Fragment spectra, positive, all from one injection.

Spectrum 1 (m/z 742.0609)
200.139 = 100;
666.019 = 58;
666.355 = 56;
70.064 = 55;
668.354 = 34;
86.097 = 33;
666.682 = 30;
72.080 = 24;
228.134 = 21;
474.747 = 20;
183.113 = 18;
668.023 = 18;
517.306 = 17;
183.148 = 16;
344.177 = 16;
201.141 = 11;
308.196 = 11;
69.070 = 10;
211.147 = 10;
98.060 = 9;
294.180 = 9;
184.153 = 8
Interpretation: By mass alone: 86.097 C5H12N+, 72.080 C4H10N+, 69.070 C5H9+. Formula: undetermined. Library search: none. RT 11.2 min.

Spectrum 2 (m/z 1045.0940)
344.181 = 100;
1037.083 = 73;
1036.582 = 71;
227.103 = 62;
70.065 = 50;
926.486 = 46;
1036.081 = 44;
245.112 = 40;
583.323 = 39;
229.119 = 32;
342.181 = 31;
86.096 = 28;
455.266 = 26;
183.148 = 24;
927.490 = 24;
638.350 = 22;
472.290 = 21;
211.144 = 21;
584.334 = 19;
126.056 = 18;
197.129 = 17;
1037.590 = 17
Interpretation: By mass alone: 126.056 C6H8NO2+, 86.096 C5H12N+, 70.065 C4H8N+. Formula: undetermined. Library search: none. RT 11.2 min.

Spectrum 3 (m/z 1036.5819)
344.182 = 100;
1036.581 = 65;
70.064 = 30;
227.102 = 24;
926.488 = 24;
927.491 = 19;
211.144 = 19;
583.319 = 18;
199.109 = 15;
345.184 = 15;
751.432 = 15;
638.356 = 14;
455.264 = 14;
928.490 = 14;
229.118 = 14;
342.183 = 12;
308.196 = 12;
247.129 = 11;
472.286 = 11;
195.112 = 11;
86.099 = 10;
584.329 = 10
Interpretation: Formula: undetermined. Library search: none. RT 11.2 min.

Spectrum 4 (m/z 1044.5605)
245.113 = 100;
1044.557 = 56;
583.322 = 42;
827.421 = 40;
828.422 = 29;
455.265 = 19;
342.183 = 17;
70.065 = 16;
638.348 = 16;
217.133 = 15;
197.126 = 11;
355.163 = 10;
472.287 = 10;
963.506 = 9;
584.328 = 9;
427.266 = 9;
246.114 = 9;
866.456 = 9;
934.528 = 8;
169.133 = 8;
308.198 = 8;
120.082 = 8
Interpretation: By mass alone: 70.065 C4H8N+. Formula: undetermined. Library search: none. RT 11.1 min.

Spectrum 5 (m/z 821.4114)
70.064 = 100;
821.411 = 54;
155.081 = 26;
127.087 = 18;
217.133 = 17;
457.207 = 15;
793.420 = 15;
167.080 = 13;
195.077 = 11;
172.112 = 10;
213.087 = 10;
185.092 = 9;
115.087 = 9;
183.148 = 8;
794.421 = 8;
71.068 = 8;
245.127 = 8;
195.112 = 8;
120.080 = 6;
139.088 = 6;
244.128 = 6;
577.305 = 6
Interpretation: By mass alone: 172.112 C12H14N+, 127.087 C6H11N2O+, 120.080 C8H10N+, 115.087 C5H11N2O+. Formula: undetermined. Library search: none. RT 11.2 min.

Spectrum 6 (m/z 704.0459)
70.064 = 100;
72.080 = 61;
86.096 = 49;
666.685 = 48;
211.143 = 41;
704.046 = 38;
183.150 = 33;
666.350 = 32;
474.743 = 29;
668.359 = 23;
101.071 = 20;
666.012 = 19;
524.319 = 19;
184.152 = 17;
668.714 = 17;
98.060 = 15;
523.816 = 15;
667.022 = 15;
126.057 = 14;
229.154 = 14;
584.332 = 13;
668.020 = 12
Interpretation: By mass alone: 101.071 C4H9N2O+, 86.096 C5H12N+, 72.080 C4H10N+. Formula: undetermined. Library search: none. RT 11.3 min.

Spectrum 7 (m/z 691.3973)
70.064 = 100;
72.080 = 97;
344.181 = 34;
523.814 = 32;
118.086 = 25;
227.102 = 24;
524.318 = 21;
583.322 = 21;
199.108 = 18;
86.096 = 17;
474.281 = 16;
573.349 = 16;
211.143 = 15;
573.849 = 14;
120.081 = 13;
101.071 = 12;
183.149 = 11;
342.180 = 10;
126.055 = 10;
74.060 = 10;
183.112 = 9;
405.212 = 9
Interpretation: By mass alone: 126.055 C6H8NO2+, 120.081 C8H10N+, 118.086 C5H12NO2+, 101.071 C4H9N2O+, 86.096 C5H12N+, 74.060 C3H8NO+. Formula: undetermined. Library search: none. RT 11.2 min.

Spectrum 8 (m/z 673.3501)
673.351 = 100 precursor;
70.065 = 41 C4H8N+;
545.298 = 10;
266.111 = 8;
120.083 = 7;
417.208 = 6;
102.055 = 6 C4H8NO2+;
129.099 = 5;
211.148 = 5 C16H19+;
183.151 = 5;
190.121 = 5 C10H17NNaO+;
656.328 = 5 C31H47N5NaO9+;
101.070 = 5;
451.207 = 4;
143.062 = 4;
86.098 = 4;
348.194 = 4 C21H27NNaO2+;
229.155 = 4;
98.061 = 4;
120.064 = 4;
169.134 = 4 C9H17N2O+;
71.068 = 4
Interpretation: Tentative composition C31H50N6NaO9+. Another ion of the same compound would help confirm this. Estimated probability 0.59. RT 11.3 min.

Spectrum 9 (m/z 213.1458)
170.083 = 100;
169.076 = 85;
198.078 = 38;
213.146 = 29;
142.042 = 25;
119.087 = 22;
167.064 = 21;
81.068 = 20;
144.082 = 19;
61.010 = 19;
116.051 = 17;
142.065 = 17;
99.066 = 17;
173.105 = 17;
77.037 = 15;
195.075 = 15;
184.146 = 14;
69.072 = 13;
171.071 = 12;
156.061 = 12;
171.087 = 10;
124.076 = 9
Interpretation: By mass alone: 99.066 C3H7N4+. Formula: undetermined. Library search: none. RT 11.2 min.

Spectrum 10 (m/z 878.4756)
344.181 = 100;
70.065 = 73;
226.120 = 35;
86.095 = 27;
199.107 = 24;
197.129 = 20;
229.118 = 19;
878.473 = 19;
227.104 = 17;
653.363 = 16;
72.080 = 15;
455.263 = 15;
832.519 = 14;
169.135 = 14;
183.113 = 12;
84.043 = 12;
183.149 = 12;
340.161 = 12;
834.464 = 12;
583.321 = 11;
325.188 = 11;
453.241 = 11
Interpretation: By mass alone: 70.065 C4H8N+. Formula: undetermined. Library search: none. RT 11.2 min.

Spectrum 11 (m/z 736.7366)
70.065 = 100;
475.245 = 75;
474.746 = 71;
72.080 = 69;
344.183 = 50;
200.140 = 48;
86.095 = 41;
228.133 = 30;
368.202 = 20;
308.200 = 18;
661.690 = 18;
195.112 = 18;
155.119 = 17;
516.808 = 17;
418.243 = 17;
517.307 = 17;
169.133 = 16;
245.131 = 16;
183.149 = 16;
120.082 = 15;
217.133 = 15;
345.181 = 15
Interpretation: By mass alone: 155.119 C8H15N2O+, 120.082 C8H10N+, 70.065 C4H8N+. Formula: undetermined. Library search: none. RT 11.2 min.

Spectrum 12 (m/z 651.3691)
244.129 = 100 C10H18N3O4+;
70.065 = 51 C4H8N+;
309.182 = 15;
245.133 = 8;
147.076 = 7 C5H11N2O3+;
130.049 = 5 C5H8NO3+;
86.097 = 4;
310.182 = 2;
71.068 = 2;
227.105 = 2;
101.070 = 2;
110.074 = 1;
169.132 = 1;
148.079 = 1;
84.046 = 1;
408.246 = 1;
197.128 = 1
Interpretation: Tentative composition C31H51N6O9+. Estimated probability 0.77. RT 11.3 min.

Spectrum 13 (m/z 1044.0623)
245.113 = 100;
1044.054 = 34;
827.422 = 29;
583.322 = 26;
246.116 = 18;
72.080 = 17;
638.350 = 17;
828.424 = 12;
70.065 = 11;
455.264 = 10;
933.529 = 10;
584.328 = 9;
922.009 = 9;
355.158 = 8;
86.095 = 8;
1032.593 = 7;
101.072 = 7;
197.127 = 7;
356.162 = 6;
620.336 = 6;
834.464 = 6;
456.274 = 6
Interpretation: By mass alone: 101.072 C4H9N2O+, 72.080 C4H10N+, 70.065 C4H8N+. Formula: undetermined. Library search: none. RT 11.1 min.

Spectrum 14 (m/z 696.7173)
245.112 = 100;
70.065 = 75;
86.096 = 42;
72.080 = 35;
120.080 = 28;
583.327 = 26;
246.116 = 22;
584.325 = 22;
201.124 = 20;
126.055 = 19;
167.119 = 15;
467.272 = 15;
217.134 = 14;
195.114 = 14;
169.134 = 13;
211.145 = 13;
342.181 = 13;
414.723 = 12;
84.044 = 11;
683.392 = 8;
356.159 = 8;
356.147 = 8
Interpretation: By mass alone: 126.055 C6H8NO2+, 120.080 C8H10N+, 86.096 C5H12N+, 84.044 C4H6NO+, 72.080 C4H10N+, 70.065 C4H8N+. Formula: undetermined. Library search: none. RT 11.1 min.

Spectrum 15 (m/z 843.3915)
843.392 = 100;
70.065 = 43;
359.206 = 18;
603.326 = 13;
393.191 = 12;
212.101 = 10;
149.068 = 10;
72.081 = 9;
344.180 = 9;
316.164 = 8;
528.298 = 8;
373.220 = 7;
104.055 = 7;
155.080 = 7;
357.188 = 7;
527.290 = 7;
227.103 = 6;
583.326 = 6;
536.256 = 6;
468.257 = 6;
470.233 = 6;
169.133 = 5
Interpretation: By mass alone: 72.081 C4H10N+, 70.065 C4H8N+. Formula: undetermined. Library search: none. RT 11.3 min.

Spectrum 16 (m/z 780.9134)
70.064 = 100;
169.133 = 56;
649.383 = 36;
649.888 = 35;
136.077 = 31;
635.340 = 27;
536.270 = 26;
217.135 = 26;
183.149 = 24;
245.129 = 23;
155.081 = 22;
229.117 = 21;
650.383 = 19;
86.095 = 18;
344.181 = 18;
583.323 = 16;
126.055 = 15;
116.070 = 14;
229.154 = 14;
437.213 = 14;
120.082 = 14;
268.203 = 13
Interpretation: By mass alone: 126.055 C6H8NO2+, 116.070 C5H10NO2+. Formula: undetermined. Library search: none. RT 11.3 min.

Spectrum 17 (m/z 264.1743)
91.054 = 100 C7H7+ benzyl/tropylium;
105.070 = 100 C8H9+;
233.133 = 100 C18H17+;
117.070 = 94 C9H9+;
191.086 = 55 C15H11+;
264.176 = 33 precursor;
155.086 = 29 C12H11+;
234.136 = 22;
115.055 = 21 C9H7+;
202.077 = 18;
205.102 = 18 C16H13+ (piece *C=C1c2ccccc2CCc2ccccc21);
218.109 = 18 C17H14+•;
129.070 = 17 C10H9+;
178.079 = 17 C14H10+•;
179.085 = 16 C14H11+;
70.065 = 15 C4H8N+;
203.086 = 15;
192.089 = 13;
106.073 = 11;
141.071 = 10 C11H9+;
118.074 = 10;
190.078 = 10
Interpretation: Likely Nortriptyline, CNCCC=C1c2ccccc2CCc2ccccc21 (C19H21N, [M+H]+). Estimated probability 0.72. RT 11.3 min.
Structure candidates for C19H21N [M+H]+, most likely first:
  Nortriptyline, CNCCC=C1c2ccccc2CCc2ccccc21 (0.72)
  not listed (0.28)

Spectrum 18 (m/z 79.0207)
63.997 = 100;
79.020 = 41;
61.010 = 18 C2H5S+;
46.994 = 16 CH3S+;
62.989 = 11;
48.973 = 9;
63.020 = 4;
51.476 = 4;
62.017 = 3;
47.966 = 3;
51.022 = 3
Interpretation: Likely Dimethyl sulfoxide, C[S+](C)[O-] (C2H6OS, [M+H]+). Estimated probability 0.78. RT 11.2 min.
Structure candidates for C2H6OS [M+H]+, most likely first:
  Dimethyl sulfoxide, C[S+](C)[O-] (0.78)
  not listed (0.22)

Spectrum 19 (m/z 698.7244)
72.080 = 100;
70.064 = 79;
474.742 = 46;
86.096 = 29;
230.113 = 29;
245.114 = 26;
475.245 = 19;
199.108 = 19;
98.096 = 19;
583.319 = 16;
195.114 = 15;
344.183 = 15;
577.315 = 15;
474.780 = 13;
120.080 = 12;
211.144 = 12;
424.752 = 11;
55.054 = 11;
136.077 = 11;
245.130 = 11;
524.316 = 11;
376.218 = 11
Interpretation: By mass alone: 98.096 C6H12N+, 72.080 C4H10N+, 55.054 C4H7+. Formula: undetermined. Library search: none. RT 11.2 min.

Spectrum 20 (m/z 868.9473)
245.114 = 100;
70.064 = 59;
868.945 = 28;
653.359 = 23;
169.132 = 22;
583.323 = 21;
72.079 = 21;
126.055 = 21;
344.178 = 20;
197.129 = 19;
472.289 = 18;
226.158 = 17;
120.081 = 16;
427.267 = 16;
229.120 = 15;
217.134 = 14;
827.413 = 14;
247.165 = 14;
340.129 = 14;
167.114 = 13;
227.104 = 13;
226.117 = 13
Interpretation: By mass alone: 126.055 C6H8NO2+, 120.081 C8H10N+. Formula: undetermined. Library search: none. RT 11.1 min.

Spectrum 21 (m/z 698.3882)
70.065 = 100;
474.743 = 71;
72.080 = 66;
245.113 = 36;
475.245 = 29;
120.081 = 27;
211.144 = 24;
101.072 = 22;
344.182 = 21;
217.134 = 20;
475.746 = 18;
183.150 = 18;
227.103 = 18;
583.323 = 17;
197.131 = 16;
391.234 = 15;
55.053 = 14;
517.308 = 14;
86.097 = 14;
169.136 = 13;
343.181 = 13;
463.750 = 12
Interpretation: By mass alone: 120.081 C8H10N+, 86.097 C5H12N+, 72.080 C4H10N+, 70.065 C4H8N+. Formula: undetermined. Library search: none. RT 11.2 min.

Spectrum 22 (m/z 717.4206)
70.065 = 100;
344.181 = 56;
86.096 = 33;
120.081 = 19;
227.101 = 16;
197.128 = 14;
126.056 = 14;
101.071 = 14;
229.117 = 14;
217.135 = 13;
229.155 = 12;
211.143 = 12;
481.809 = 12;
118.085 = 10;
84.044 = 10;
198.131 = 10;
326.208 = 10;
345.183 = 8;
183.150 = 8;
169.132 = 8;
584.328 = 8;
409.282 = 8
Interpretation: By mass alone: 126.056 C6H8NO2+, 120.081 C8H10N+, 101.071 C4H9N2O+, 86.096 C5H12N+, 84.044 C4H6NO+, 70.065 C4H8N+. Formula: undetermined. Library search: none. RT 11.2 min.

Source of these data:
Organism: Pseudomonas aeruginosa
MS platform: timsTOF Pro
Preparation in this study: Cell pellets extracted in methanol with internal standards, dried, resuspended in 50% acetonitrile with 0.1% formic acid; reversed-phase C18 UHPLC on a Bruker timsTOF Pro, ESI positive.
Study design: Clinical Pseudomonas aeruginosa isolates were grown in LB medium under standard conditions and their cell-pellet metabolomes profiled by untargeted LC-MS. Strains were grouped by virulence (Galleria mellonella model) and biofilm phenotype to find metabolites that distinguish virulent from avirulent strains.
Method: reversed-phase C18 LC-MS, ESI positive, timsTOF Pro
Material: bacterial cell pellet
Time: grown to OD600 about 2
Strain: isolate F2166
Medium: LB medium
Extract: methanol
Study: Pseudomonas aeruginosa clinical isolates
